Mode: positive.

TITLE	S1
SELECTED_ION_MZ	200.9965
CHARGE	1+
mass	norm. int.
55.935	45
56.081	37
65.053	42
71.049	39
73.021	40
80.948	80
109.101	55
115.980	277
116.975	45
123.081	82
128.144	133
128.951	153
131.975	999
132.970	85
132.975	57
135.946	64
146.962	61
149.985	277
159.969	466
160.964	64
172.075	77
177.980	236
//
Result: Likely inorganic or metal-containing ion. Retention time: 4.7 min.

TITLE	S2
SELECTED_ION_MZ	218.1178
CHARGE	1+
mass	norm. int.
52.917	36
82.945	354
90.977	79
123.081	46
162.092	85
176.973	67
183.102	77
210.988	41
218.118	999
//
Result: Ion formula probably C13H16NO2+. This scan alone may not settle the call. Retention time: 4.7 min.

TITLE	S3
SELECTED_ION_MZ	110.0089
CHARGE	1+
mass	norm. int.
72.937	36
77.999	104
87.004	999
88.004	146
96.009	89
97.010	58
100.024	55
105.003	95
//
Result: Probably not a sample metabolite as such: magnesium adduct ion, MgC3H4NO2+. Retention time: 4.8 min.

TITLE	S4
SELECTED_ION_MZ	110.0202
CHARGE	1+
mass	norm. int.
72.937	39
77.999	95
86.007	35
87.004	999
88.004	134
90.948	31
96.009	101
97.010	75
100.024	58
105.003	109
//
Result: Probably not a sample metabolite as such: magnesium adduct ion, MgC2H4N3O+. Retention time: 4.7 min.

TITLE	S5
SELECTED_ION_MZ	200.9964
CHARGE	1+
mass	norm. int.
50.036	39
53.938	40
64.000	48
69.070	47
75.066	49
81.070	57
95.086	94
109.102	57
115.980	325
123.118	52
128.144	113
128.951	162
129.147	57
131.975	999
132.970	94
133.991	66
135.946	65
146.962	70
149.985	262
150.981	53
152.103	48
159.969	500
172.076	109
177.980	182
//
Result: Likely inorganic or metal-containing ion. Retention time: 4.5 min.

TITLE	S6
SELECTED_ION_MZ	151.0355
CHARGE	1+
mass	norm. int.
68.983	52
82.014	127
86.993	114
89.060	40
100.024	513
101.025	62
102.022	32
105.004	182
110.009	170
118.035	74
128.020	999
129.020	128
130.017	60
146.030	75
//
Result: Probably not a sample metabolite as such: magnesium adduct ion, MgC5H7N2O2+. Retention time: 4.7 min.

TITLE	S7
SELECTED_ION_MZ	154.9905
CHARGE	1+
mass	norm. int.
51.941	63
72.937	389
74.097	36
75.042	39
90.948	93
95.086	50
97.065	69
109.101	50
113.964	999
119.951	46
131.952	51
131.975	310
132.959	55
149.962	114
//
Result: Likely inorganic or metal-containing ion. Retention time: 4.6 min.

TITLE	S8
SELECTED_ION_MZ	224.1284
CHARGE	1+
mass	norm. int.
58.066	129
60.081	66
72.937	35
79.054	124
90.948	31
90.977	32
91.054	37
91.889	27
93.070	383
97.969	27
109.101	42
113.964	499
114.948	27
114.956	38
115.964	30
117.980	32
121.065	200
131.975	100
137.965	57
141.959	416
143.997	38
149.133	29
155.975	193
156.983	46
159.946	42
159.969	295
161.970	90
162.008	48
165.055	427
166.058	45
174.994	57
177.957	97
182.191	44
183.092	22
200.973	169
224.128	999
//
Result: The ion is C12H18NO3+. Retention time: 4.6 min.

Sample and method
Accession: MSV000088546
